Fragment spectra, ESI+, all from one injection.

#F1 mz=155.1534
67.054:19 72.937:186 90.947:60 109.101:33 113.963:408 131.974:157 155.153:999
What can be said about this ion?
Tentative composition C9H19N2+. A better scan would help confirm this. tR 236 s.

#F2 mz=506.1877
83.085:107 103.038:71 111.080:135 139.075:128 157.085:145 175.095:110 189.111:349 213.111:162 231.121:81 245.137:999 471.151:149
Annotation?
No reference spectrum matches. Formula: undetermined. Precursor loses H2O + NH3 to 471.151. Fragments with one fitting formula: 157.085 C8H13O3+, 139.075 C8H11O2+, 111.080 C7H11O+, 103.038 C4H7O3+, 83.085 C6H11+. tR 236 s.

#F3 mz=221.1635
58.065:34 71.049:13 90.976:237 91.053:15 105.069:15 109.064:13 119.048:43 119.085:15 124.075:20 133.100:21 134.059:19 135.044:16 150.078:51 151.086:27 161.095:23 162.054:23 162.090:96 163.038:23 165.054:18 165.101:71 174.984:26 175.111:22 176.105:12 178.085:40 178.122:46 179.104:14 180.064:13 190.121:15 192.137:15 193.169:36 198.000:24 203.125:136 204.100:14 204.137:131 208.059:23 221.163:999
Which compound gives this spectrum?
Tentative composition C13H21N2O+. Another ion of the same compound would help confirm this. Confidence 0.66. tR 236 s.
Assigned peaks: m/z 221.163 C13H21N2O+ precursor | m/z 204.137 C13H18NO+ loss of NH3 | m/z 193.169 C12H21N2+ loss of CO | m/z 192.137 C12H18NO+ loss of CH3N | m/z 190.121 C12H16NO+ loss of CH5N | m/z 178.122 C11H16NO+ loss of C2H5N | m/z 175.111 C12H15O+ loss of CH6N2 | m/z 165.101 C9H13N2O+ loss of C4H8 | m/z 162.090 C10H12NO+ loss of C3H9N | m/z 161.095 C11H13O+ loss of C2H8N2 | m/z 151.086 C8H11N2O+ loss of C5H10 | m/z 150.078 C8H10N2O+• | m/z 134.059 C8H8NO+ loss of C5H13N | m/z 133.100 C10H13+ loss of C3H8N2O | m/z 124.075 C7H10NO+ loss of C6H11N | m/z 119.085 C9H11+ loss of C4H10N2O | m/z 119.048 C8H7O+ loss of C5H14N2 | m/z 109.064 C7H9O+ loss of C6H12N2 | m/z 105.069 C8H9+ loss of C5H12N2O | m/z 91.053 C7H7+ loss of C6H14N2O | m/z 71.049 C4H7O+ loss of C9H14N2 | m/z 58.065 C3H8N+ loss of C10H13NO

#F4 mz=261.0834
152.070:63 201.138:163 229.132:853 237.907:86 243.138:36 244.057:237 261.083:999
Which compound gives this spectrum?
Composition C11H14N2NaO4+; not identified further. Another ion of the same compound would help confirm this. tR 238 s.

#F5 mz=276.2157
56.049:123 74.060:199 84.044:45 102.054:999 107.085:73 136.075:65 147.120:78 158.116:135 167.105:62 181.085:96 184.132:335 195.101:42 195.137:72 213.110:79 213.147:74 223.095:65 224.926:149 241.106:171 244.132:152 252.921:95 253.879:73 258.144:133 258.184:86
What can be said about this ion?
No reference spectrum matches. Candidate ion formulas, none certain: C14H30NO4+ (44% of fragment height). Assuming C14H30NO4+: peaks explained: 213.147 C12H21O3+, 195.137 C12H19O2+, 158.116 C8H16NO2+, 136.075 C8H10NO+, 107.085 C8H11+, 102.054 C4H8NO2+, 84.044 C4H6NO+, 74.060 C3H8NO+, 56.049 C3H6N+. tR 238 s.

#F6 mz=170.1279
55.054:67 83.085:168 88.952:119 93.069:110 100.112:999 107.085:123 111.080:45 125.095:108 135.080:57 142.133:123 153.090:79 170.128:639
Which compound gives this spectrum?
C8H16N3O+; most likely C8H15N3O as [M+H]+. No structure assigned. This spectrum alone may not be enough to confirm it. Confidence 0.70. tR 239 s.
Assigned peaks: m/z 170.128 C8H16N3O+ precursor | m/z 142.133 C7H16N3+ loss of CO | m/z 111.080 C7H11O+ loss of CH5N3 | m/z 100.112 C6H14N+ loss of C2H2N2O | m/z 93.069 C7H9+ loss of CH7N3O | m/z 83.085 C6H11+ loss of C2H5N3O | m/z 55.054 C4H7+ loss of C4H9N3O
Candidates for C8H15N3O [M+H]+, with the chance of each: 2-amino-4-pentyl-1,4-dihydroimidazol-5-one, CCCCCC1N=C(N)NC1=O (35%) | 2-amino-4-methyl-4-(2-methylpropyl)-1H-imidazol-5-one, CC(C)CC1(C)N=C(N)NC1=O (3%) | not listed (62%)

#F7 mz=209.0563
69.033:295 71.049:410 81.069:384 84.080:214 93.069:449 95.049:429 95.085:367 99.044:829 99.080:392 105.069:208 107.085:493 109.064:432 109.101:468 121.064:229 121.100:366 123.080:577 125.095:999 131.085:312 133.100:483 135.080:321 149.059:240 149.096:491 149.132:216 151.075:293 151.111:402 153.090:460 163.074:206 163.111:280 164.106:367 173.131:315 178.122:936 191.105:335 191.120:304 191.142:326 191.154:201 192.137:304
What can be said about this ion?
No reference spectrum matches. Formula: undetermined. Fragments with one fitting formula: 125.095 C8H13O+, 121.064 C8H9O+, 109.064 C7H9O+, 105.069 C8H9+, 99.080 C6H11O+, 99.044 C5H7O2+, 95.085 C7H11+, 95.049 C6H7O+, 81.069 C6H9+, 71.049 C4H7O+, 69.033 C4H5O+. tR 244 s.

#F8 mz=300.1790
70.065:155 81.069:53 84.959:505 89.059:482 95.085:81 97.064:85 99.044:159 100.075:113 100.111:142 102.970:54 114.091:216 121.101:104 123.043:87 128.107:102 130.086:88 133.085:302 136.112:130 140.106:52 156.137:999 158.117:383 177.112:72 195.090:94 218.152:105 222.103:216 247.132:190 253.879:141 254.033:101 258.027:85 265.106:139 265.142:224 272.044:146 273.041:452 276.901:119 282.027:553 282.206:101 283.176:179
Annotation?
Tentative composition C15H26NO5+. Confidence 0.90. tR 248 s.
Assigned peaks: m/z 283.176 C15H25NO4+• | m/z 265.142 C15H21O4+ loss of H2O + NH3 | m/z 247.132 C15H19O3+ loss of 2 H2O + NH3 | m/z 218.152 C14H20NO+ loss of CH6O4 | m/z 177.112 C8H17O4+ loss of C7H9NO | m/z 158.117 C8H16NO2+ loss of C7H10O3 | m/z 156.137 C9H18NO+ loss of C6H8O4 | m/z 133.085 C6H13O3+ loss of C9H13NO2 | m/z 123.043 C7H7O2+ loss of C8H19NO3 | m/z 121.101 C9H13+ loss of C6H13NO5 | m/z 99.044 C5H7O2+ | m/z 97.064 C6H9O+ | m/z 95.085 C7H11+ | m/z 89.059 C4H9O2+ | m/z 81.069 C6H9+

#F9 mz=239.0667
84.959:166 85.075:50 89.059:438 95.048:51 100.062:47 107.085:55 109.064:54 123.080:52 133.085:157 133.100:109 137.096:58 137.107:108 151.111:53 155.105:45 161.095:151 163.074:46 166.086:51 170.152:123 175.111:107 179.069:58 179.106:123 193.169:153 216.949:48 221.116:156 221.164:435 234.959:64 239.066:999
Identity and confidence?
Composition C10H16KO4+; not identified further. Another ion of the same compound would help confirm this. tR 250 s.

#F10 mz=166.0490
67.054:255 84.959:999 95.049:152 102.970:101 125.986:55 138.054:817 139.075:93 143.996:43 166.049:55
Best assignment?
Composition C8H8NO3+; not identified further. A better scan would help confirm this. Confidence 0.97. tR 250 s.
Assigned peaks: m/z 166.049 C8H8NO3+ precursor | m/z 138.054 C7H8NO2+ loss of CO | m/z 95.049 C6H7O+ loss of C2HNO2 | m/z 67.054 C5H7+ loss of C3HNO3

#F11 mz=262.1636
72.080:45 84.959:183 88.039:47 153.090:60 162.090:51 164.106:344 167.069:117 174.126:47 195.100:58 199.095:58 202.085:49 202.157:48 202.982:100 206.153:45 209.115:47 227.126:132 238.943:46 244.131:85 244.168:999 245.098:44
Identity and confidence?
Composition C12H24NO5+; not identified further. A better scan would help confirm this. tR 250 s.

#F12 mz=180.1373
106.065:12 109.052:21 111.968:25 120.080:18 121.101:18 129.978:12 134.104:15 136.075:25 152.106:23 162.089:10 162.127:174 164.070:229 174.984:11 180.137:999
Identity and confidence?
Composition C11H18NO+; not identified further. tR 252 s.

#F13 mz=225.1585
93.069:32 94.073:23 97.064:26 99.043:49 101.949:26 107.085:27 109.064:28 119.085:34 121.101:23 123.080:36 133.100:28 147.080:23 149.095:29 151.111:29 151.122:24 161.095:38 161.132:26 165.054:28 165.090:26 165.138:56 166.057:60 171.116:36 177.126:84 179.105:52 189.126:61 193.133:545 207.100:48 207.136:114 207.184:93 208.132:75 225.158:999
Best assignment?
Tentative composition C12H21N2O2+. Another ion of the same compound would help confirm this. Confidence 0.84. tR 255 s.
Assigned peaks: m/z 225.158 C12H21N2O2+ precursor | m/z 208.132 C12H18NO2+ loss of NH3 | m/z 193.133 C11H17N2O+ loss of CH4O | m/z 179.105 C11H15O2+ loss of CH6N2 | m/z 165.138 C10H17N2+ loss of C2H4O2 | m/z 165.090 C10H13O2+ loss of C2H8N2 | m/z 161.095 C11H13O+ loss of CH8N2O | m/z 151.122 C9H15N2+ loss of C3H6O2 | m/z 151.111 C10H15O+ loss of C2H6N2O | m/z 149.095 C10H13O+ loss of C2H8N2O | m/z 147.080 C10H11O+ loss of C2H10N2O | m/z 133.100 C10H13+ loss of C2H8N2O2 | m/z 123.080 C8H11O+ loss of C4H10N2O | m/z 121.101 C9H13+ loss of C3H8N2O2 | m/z 119.085 C9H11+ loss of C3H10N2O2 | m/z 109.064 C7H9O+ loss of C5H12N2O | m/z 107.085 C8H11+ loss of C4H10N2O2 | m/z 99.043 C5H7O2+ loss of C7H14N2 | m/z 97.064 C6H9O+ loss of C6H12N2O | m/z 93.069 C7H9+ loss of C5H12N2O2

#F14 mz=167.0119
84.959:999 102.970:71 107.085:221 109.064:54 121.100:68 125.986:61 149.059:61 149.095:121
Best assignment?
Likely inorganic or metal-containing ion. A better scan would help confirm this. Confidence 0.78. tR 257 s.

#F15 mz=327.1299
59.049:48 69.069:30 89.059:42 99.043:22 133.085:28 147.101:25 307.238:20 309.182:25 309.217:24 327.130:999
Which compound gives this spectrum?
C13H24KN2O5+; most likely C13H24N2O5 as [M+K]+. No structure assigned. Likely class: Carboxylic acids and derivatives. Another ion of the same compound would help confirm this. Confidence 0.89. tR 257 s.
Assigned peaks: m/z 327.130 C13H24KN2O5+ precursor | m/z 147.101 C7H15O3+ loss of C6H9KN2O2 | m/z 133.085 C6H13O3+ loss of C7H11KN2O2 | m/z 99.043 C5H7O2+ | m/z 89.059 C4H9O2+ | m/z 69.069 C5H9+ | m/z 59.049 C3H7O+

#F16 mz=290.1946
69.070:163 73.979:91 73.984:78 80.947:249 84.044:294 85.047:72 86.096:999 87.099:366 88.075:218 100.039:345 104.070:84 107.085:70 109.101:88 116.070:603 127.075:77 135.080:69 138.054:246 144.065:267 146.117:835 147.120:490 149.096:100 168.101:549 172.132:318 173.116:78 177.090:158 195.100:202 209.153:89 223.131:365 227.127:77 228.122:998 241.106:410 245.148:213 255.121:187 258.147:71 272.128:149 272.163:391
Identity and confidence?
Tentative composition C14H28NO5+. Another ion of the same compound would help confirm this. Confidence 0.53. tR 264 s.
Assigned peaks: m/z 228.122 C11H18NO4+ loss of C3H10O | m/z 227.127 C12H19O4+ loss of C2H9NO | m/z 223.131 C13H19O3+ loss of CH9NO2 | m/z 209.153 C13H21O2+ loss of CH7NO3 | m/z 195.100 C11H15O3+ loss of C3H13NO2 | m/z 177.090 C11H13O2+ loss of C3H15NO3 | m/z 173.116 C9H17O3+ loss of C5H11NO2 | m/z 172.132 C9H18NO2+ loss of C5H10O3 | m/z 149.096 C10H13O+ loss of C4H15NO4 | m/z 146.117 C7H16NO2+ loss of C7H12O3 | m/z 144.065 C6H10NO3+ loss of C8H18O2 | m/z 138.054 C7H8NO2+ loss of C7H20O3 | m/z 135.080 C9H11O+ loss of C5H17NO4 | m/z 127.075 C7H11O2+ loss of C7H17NO3 | m/z 116.070 C5H10NO2+ loss of C9H18O3 | m/z 109.101 C8H13+ loss of C6H15NO5 | m/z 107.085 C8H11+ loss of C6H17NO5 | m/z 104.070 C4H10NO2+ loss of C10H18O3 | m/z 100.039 C4H6NO2+ loss of C10H22O3 | m/z 88.075 C4H10NO+ | m/z 86.096 C5H12N+ | m/z 84.044 C4H6NO+ | m/z 69.070 C5H9+

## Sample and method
Source given for the study: environmental samples
Extract: PPL solid-phase extraction
Method: laboratory 30
Material: algae extract
Project: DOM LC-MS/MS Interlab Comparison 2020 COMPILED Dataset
